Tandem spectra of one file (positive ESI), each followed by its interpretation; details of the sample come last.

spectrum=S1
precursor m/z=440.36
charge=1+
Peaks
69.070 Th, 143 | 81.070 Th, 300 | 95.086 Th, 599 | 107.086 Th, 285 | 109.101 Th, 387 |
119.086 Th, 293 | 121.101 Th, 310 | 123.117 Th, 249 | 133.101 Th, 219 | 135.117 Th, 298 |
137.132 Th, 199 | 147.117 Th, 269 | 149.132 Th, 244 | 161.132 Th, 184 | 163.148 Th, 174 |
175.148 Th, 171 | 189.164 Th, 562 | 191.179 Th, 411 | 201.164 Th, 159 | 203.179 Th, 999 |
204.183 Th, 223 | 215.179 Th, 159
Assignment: Ion formula C30H47O2+; adduct and structure open. The selected precursor is its M+1 isotope peak. Confidence 0.94. tR 7.0 min.

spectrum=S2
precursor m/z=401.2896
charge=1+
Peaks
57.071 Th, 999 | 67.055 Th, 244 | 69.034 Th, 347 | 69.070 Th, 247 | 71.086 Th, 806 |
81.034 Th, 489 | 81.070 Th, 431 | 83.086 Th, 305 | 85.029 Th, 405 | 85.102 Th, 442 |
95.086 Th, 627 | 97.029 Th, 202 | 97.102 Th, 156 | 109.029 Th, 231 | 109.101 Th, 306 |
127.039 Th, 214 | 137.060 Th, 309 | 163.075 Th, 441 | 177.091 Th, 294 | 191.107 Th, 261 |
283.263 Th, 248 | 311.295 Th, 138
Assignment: Low-mass fragments fit 127.039 C6H7O3+, 109.101 C8H13+, 109.029 C6H5O2+, 97.102 C7H13+, 97.029 C5H5O2+, 95.086 C7H11+, 85.102 C6H13+, 85.029 C4H5O2+, 83.086 C6H11+, 81.070 C6H9+, 81.034 C5H5O+, 71.086 C5H11+, 69.070 C5H9+, 69.034 C4H5O+, 67.055 C5H7+. tR 7.7 min.

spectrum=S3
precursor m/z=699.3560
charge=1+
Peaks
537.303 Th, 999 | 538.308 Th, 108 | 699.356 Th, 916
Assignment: No confident match or formula. tR 5.2 min.

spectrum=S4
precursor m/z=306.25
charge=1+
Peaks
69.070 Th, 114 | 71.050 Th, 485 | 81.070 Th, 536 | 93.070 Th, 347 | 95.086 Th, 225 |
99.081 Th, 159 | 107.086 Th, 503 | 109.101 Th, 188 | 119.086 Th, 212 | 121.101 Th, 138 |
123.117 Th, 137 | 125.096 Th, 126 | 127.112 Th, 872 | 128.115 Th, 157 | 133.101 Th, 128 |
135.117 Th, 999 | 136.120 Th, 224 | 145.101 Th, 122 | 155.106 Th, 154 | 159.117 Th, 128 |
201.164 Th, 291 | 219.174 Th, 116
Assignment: Low-mass fragments fit 127.112 C8H15O+, 125.096 C8H13O+, 123.117 C9H15+, 109.101 C8H13+, 99.081 C6H11O+, 95.086 C7H11+, 93.070 C7H9+, 81.070 C6H9+, 71.050 C4H7O+, 69.070 C5H9+. tR 4.1 min.

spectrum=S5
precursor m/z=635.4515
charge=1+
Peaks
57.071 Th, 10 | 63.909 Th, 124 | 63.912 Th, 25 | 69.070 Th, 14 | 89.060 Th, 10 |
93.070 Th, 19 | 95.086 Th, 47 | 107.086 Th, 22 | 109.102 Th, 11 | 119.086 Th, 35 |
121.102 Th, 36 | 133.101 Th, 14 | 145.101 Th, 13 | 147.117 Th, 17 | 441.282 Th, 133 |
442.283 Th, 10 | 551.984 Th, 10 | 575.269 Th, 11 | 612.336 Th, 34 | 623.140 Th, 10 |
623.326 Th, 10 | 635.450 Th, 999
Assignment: Low-mass fragments fit 147.117 C11H15+, 145.101 C11H13+, 119.086 C9H11+, 107.086 C8H11+, 95.086 C7H11+, 93.070 C7H9+, 89.060 C4H9O2+, 69.070 C5H9+. tR 7.7 min.

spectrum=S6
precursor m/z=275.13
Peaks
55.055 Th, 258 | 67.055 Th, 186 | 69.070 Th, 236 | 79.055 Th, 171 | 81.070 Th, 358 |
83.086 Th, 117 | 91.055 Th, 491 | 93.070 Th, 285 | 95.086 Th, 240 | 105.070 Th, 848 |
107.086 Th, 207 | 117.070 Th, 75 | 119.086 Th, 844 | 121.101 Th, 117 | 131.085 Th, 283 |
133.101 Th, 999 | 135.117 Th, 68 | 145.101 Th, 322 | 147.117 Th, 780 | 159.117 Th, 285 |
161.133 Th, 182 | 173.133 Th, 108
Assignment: Low-mass fragments fit 173.133 C13H17+, 161.133 C12H17+, 159.117 C12H15+, 147.117 C11H15+, 145.101 C11H13+, 131.085 C10H11+, 119.086 C9H11+, 117.070 C9H9+, 107.086 C8H11+, 105.070 C8H9+, 95.086 C7H11+, 93.070 C7H9+, 91.055 C7H7+, 83.086 C6H11+, 81.070 C6H9+, 79.055 C6H7+, 69.070 C5H9+, 67.055 C5H7+. Often a marker: 91.055 (benzyl or tropylium); isomers are possible. tR 5.1 min.

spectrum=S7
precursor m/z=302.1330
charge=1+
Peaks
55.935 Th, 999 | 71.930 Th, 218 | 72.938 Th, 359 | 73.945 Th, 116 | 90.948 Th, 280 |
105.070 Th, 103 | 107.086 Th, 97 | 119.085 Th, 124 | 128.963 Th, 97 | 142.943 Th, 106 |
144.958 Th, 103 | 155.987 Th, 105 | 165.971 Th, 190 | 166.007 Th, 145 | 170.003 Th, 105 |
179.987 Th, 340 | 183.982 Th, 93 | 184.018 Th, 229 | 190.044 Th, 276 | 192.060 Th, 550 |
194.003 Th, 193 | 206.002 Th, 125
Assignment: Low-mass fragments fit 119.085 C9H11+, 107.086 C8H11+, 105.070 C8H9+. tR 4.8 min.

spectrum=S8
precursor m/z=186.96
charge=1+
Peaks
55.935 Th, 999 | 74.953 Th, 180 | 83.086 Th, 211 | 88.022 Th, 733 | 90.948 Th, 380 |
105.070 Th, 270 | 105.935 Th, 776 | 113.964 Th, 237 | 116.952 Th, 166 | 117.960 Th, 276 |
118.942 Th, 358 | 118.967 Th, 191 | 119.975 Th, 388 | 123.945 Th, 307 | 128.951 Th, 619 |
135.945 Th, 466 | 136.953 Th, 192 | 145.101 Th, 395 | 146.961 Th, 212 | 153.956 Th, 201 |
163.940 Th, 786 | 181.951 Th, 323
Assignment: Reads as inorganic or metal-containing ion. Confidence 0.80. tR 5.3 min.

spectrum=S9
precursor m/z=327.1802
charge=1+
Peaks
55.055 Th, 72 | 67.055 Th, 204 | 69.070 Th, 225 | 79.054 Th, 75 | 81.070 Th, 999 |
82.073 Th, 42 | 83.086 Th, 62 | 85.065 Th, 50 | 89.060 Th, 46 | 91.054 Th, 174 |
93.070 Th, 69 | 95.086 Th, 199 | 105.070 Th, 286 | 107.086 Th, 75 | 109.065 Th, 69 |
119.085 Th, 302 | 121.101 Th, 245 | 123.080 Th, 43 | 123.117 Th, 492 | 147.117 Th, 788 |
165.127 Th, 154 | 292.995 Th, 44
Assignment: Low-mass fragments fit 165.127 C11H17O+, 147.117 C11H15+, 123.117 C9H15+, 119.085 C9H11+, 109.065 C7H9O+, 107.086 C8H11+, 105.070 C8H9+, 95.086 C7H11+, 93.070 C7H9+, 91.054 C7H7+, 85.065 C5H9O+, 83.086 C6H11+, 81.070 C6H9+, 79.054 C6H7+, 69.070 C5H9+, 67.055 C5H7+, 55.055 C4H7+. Often a marker: 91.054 (benzyl or tropylium); isomers are possible. tR 3.8 min.

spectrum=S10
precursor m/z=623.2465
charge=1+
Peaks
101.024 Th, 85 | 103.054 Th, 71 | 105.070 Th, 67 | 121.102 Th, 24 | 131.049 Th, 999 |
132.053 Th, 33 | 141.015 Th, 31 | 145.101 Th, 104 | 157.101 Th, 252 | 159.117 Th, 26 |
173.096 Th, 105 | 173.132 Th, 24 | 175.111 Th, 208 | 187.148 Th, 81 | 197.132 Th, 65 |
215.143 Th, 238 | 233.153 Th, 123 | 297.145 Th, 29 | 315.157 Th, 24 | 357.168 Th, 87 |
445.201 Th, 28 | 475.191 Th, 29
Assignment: Low-mass fragments fit 157.101 C12H13+, 145.101 C11H13+, 105.070 C8H9+, 103.054 C8H7+, 101.024 C4H5O3+. tR 6.1 min.

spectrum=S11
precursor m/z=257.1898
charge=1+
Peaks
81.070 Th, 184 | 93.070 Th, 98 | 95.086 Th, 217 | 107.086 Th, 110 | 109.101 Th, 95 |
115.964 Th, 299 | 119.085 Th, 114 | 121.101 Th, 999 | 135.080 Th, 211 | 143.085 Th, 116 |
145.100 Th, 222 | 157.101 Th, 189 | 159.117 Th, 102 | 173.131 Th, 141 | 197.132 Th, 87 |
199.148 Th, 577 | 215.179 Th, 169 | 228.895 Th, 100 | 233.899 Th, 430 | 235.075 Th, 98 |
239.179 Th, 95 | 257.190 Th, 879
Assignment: Low-mass fragments fit 159.117 C12H15+, 157.101 C12H13+, 119.085 C9H11+, 109.101 C8H13+, 107.086 C8H11+, 95.086 C7H11+, 93.070 C7H9+, 81.070 C6H9+. tR 6.4 min.

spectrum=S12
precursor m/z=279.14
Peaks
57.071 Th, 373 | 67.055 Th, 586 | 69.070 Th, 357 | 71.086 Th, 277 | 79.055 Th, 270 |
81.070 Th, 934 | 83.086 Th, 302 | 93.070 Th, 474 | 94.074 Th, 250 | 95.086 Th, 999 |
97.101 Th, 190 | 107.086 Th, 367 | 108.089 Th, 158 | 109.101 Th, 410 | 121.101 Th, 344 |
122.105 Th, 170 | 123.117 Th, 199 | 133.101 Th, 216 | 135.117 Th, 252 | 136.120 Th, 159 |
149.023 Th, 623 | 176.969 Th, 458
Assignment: Low-mass fragments fit 123.117 C9H15+, 109.101 C8H13+, 107.086 C8H11+, 97.101 C7H13+, 95.086 C7H11+, 93.070 C7H9+, 83.086 C6H11+, 81.070 C6H9+, 71.086 C5H11+, 69.070 C5H9+, 67.055 C5H7+. tR 6.7 min.

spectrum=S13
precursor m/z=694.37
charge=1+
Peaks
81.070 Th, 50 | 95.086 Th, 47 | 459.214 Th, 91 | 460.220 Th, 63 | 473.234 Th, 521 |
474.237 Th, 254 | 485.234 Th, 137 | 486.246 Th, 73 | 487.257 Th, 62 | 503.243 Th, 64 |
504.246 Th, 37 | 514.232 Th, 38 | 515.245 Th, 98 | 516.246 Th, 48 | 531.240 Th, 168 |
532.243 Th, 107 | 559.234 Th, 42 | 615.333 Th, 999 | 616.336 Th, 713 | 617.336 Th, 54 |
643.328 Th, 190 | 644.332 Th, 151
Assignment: Low-mass fragments fit 81.070 C6H9+. tR 8.7 min.

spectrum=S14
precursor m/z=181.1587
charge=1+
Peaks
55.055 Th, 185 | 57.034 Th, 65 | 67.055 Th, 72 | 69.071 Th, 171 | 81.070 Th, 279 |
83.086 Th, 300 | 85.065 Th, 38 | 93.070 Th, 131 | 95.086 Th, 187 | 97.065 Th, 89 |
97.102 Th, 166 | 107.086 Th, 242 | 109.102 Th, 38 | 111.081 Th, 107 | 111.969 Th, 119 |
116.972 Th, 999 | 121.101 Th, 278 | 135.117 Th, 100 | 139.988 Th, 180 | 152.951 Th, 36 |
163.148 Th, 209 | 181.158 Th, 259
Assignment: Low-mass fragments fit 163.148 C12H19+, 111.081 C7H11O+, 107.086 C8H11+, 97.102 C7H13+, 97.065 C6H9O+, 95.086 C7H11+, 93.070 C7H9+, 83.086 C6H11+, 81.070 C6H9+, 67.055 C5H7+, 57.034 C3H5O+. tR 5.0 min.

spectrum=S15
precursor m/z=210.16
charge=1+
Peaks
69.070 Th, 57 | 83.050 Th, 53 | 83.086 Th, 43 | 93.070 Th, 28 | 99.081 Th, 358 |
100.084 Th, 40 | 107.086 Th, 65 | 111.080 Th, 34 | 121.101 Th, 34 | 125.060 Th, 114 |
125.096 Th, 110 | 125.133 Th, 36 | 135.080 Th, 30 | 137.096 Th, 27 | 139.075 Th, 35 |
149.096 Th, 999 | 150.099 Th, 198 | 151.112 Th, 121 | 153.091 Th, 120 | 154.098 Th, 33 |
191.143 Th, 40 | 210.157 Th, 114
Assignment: Low-mass fragments fit 151.112 C10H15O+, 149.096 C10H13O+, 125.096 C8H13O+, 107.086 C8H11+, 99.081 C6H11O+, 83.050 C5H7O+, 69.070 C5H9+. tR 4.0 min.

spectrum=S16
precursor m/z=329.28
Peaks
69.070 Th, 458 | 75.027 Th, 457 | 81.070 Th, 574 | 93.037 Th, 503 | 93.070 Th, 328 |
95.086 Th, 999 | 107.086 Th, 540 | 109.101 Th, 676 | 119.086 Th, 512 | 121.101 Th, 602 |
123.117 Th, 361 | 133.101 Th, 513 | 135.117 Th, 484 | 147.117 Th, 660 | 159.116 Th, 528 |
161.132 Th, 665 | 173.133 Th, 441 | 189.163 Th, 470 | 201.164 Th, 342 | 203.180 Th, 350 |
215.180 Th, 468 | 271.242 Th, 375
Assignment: Low-mass fragments fit 123.117 C9H15+, 119.086 C9H11+, 109.101 C8H13+, 107.086 C8H11+, 95.086 C7H11+, 93.070 C7H9+, 81.070 C6H9+, 69.070 C5H9+. tR 6.7 min.

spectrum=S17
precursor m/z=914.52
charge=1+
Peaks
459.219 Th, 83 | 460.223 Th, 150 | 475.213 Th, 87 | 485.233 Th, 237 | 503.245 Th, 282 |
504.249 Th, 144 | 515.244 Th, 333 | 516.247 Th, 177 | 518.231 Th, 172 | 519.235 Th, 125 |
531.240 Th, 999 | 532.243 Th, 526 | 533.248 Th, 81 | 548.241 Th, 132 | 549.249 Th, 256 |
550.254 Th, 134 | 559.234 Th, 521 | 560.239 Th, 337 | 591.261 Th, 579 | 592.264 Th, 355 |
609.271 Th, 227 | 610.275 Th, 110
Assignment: No annotation. tR 8.9 min.

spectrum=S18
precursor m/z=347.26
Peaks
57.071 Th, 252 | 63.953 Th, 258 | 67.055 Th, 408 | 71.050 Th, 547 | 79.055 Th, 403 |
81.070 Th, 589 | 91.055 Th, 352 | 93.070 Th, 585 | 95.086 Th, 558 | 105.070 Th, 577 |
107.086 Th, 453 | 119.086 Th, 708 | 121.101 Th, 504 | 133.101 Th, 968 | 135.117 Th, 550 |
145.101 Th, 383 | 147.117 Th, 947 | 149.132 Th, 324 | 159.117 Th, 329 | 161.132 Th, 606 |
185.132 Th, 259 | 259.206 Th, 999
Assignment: Low-mass fragments fit 159.117 C12H15+, 149.132 C11H17+, 147.117 C11H15+, 145.101 C11H13+, 119.086 C9H11+, 107.086 C8H11+, 105.070 C8H9+, 95.086 C7H11+, 93.070 C7H9+, 91.055 C7H7+, 81.070 C6H9+, 79.055 C6H7+, 71.050 C4H7O+. Often a marker: 91.055 (benzyl or tropylium); isomers are possible. tR 6.0 min.

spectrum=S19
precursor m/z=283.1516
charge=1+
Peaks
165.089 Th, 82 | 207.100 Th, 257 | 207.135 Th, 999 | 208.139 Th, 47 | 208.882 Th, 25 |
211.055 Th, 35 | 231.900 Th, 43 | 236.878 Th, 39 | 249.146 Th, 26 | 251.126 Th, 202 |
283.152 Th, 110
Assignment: Unassigned. tR 4.2 min.

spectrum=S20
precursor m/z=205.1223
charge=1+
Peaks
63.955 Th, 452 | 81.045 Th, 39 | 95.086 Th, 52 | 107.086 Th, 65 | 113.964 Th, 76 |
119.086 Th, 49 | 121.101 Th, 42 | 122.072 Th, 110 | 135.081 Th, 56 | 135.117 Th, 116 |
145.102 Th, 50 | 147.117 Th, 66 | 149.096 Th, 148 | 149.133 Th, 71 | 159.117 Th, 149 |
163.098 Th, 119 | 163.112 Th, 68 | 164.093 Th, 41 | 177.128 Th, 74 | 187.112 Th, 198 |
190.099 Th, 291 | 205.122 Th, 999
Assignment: Low-mass fragments fit 163.112 C11H15O+, 159.117 C12H15+, 149.133 C11H17+, 149.096 C10H13O+, 147.117 C11H15+, 145.102 C11H13+, 135.081 C9H11O+, 119.086 C9H11+, 107.086 C8H11+, 95.086 C7H11+. tR 8.6 min.

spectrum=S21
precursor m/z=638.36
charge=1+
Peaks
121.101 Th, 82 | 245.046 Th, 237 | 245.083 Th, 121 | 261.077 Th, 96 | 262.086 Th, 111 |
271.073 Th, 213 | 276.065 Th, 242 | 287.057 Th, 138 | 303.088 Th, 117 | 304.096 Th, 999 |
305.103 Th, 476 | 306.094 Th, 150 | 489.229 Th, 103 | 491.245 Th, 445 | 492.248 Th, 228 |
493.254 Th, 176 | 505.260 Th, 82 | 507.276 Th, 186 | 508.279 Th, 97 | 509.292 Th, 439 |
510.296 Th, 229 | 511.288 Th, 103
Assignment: No confident match or formula. tR 7.8 min.

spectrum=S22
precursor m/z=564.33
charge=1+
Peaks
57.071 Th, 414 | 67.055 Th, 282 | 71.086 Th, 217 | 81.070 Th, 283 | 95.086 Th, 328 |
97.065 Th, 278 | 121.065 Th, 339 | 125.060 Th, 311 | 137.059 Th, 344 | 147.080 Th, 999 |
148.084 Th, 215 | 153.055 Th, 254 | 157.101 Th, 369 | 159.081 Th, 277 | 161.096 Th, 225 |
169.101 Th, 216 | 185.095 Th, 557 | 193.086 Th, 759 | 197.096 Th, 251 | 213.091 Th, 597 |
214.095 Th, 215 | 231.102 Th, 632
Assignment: Low-mass fragments fit 169.101 C13H13+, 157.101 C12H13+, 153.055 C8H9O3+, 147.080 C10H11O+, 125.060 C7H9O2+, 121.065 C8H9O+, 97.065 C6H9O+, 95.086 C7H11+, 81.070 C6H9+, 71.086 C5H11+, 67.055 C5H7+. tR 6.7 min.

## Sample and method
Organism or sample type: Euphorbiaceae
Acquired on: Q-Exactive Plus
Preparation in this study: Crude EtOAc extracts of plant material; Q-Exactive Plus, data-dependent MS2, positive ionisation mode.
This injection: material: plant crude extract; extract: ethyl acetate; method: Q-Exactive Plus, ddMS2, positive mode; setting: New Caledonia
Project: New Caledonian Euphorbiaceae part1
Repository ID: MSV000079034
